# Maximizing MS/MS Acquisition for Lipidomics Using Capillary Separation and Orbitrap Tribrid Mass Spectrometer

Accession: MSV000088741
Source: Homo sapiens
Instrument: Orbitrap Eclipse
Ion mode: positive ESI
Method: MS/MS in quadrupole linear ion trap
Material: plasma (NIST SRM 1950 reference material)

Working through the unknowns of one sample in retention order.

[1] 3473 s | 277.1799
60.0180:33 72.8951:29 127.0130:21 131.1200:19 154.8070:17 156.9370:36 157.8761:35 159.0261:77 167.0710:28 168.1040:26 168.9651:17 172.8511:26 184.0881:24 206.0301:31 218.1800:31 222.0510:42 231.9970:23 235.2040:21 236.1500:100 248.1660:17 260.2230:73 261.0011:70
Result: Tentative composition C17H25O3+. Some main peaks are unassigned, so the spectrum may be mixed.

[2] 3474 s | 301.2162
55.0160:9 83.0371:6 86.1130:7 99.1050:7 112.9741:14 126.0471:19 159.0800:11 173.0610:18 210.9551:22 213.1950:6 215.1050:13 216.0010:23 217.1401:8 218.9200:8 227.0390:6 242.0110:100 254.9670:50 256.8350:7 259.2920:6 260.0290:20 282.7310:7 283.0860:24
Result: Tentative composition C20H29O2+. Some main peaks are unassigned, so the spectrum may be mixed.

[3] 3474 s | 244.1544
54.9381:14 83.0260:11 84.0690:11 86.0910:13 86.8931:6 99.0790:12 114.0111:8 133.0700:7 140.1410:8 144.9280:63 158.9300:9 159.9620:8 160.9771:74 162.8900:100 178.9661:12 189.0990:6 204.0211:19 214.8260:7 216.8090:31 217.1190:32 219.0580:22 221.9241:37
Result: Tentative composition C12H22NO4+. Some main peaks are unassigned, so the spectrum may be mixed.

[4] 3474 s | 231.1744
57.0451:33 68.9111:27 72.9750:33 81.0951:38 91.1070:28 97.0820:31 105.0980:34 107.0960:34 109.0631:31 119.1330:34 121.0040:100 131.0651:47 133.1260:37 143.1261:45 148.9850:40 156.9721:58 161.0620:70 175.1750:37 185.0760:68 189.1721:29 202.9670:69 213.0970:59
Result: Tentative composition C16H23O+. A better scan would help confirm this.

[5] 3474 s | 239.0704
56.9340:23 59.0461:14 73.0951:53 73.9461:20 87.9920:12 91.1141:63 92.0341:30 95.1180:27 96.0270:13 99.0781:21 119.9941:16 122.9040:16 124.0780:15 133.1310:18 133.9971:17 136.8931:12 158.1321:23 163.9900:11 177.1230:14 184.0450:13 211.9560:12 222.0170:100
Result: Tentative composition C15H11O3+. A better scan would help confirm this. Some main peaks are unassigned, so the spectrum may be mixed.

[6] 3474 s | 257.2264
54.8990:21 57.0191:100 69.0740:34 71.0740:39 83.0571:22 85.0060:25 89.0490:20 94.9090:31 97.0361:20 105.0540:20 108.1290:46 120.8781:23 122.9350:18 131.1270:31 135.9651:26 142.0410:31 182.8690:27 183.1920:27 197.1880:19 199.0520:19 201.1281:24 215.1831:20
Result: No annotation.

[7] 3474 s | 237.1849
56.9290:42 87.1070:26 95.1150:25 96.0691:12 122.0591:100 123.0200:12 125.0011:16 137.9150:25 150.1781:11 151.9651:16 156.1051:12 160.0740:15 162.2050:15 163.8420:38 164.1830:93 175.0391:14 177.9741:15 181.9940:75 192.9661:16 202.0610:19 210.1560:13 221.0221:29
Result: Tentative composition C15H25O2+. Some main peaks are unassigned, so the spectrum may be mixed.

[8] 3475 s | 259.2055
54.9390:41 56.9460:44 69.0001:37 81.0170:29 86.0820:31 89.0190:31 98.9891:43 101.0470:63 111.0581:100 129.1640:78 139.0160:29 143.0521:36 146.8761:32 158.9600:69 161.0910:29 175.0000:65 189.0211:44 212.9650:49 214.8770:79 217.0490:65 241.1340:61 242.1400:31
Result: Tentative composition C18H27O+. Some main peaks are unassigned, so the spectrum may be mixed.

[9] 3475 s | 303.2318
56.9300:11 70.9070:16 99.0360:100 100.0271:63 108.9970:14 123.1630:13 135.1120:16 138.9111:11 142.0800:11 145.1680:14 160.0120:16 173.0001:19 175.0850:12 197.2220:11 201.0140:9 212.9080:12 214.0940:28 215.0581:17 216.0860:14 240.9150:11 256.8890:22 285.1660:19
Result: Tentative composition C20H31O2+. Some main peaks are unassigned, so the spectrum may be mixed.

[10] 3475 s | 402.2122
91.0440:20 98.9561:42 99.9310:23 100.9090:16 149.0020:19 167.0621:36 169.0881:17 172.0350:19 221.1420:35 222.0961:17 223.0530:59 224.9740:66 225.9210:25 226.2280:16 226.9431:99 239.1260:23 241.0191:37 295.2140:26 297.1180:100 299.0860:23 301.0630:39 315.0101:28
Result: Tentative composition C19H32NO8+. A better scan would help confirm this. Some main peaks are unassigned, so the spectrum may be mixed.

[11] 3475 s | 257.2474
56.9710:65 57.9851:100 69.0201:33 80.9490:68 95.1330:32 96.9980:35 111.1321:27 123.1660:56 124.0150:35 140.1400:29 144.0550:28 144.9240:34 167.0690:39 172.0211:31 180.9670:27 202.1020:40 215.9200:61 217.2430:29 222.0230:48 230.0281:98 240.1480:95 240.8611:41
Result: No confident match or formula.

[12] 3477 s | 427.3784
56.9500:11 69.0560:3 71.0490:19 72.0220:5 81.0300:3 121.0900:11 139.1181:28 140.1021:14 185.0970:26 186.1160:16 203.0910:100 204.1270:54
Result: Composition C26H51O4+; not identified further. A better scan would help confirm this. Some main peaks are unassigned, so the spectrum may be mixed.

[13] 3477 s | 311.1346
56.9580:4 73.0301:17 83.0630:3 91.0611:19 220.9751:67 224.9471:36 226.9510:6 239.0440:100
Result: Reads as siloxane background ion. A better scan would help confirm this.

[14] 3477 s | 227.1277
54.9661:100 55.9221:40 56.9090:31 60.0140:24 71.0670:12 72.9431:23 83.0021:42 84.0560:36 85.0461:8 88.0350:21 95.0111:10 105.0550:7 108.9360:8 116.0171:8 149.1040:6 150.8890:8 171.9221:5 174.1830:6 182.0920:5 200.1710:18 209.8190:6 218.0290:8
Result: Tentative composition C12H19O4+. Some main peaks are unassigned, so the spectrum may be mixed.

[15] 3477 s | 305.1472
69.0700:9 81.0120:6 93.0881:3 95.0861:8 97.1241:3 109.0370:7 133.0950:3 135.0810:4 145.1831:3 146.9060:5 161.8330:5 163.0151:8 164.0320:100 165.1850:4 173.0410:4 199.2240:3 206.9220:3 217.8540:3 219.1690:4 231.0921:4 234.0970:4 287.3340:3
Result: Tentative composition C14H22N2NaO4+.
Peak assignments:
164.0320 = C6H7NNaO3+
135.0810 = C9H11O+
109.0370 = C3H6N2NaO+
95.0861 = C7H11+
69.0700 = C5H9+

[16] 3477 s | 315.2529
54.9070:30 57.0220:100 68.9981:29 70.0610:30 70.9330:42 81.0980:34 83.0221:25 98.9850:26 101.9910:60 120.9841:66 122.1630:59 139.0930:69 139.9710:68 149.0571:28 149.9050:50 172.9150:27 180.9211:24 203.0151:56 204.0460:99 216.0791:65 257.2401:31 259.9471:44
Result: Tentative composition C18H35O4+. Some main peaks are unassigned, so the spectrum may be mixed.

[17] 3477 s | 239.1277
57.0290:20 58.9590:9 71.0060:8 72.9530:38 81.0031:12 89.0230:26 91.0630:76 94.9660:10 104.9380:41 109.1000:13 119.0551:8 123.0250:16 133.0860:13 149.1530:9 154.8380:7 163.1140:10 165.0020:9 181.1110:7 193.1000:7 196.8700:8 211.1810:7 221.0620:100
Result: Tentative composition C13H19O4+. This ion alone may not settle the call. Some main peaks are unassigned, so the spectrum may be mixed.

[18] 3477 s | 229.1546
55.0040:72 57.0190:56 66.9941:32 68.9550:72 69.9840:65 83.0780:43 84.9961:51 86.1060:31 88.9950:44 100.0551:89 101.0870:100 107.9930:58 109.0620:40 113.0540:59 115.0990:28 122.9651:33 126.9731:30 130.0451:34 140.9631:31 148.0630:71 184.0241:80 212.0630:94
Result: Tentative composition C11H21N2O3+. A better scan would help confirm this. Some main peaks are unassigned, so the spectrum may be mixed.

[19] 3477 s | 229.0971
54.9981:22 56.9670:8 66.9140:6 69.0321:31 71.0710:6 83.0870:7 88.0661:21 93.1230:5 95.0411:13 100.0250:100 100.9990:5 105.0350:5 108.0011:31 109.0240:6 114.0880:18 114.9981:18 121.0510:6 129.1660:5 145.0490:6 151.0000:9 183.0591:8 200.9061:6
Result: Tentative composition C13H13N2O2+. A better scan would help confirm this. Some main peaks are unassigned, so the spectrum may be mixed.

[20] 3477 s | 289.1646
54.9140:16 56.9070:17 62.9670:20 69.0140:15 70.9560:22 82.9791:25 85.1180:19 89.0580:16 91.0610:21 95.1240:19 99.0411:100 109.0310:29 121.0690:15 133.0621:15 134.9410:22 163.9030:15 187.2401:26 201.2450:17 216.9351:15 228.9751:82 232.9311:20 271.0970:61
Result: No confident match or formula.

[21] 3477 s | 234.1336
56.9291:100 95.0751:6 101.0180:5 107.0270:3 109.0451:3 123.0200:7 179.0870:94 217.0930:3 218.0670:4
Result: Tentative composition C10H20NO5+. A better scan would help confirm this. Some main peaks are unassigned, so the spectrum may be mixed.

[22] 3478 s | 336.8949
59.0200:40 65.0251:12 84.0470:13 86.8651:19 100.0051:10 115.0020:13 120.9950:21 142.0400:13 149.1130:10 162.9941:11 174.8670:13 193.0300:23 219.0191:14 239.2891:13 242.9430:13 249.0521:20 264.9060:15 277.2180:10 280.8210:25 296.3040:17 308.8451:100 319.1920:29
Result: Unassigned.
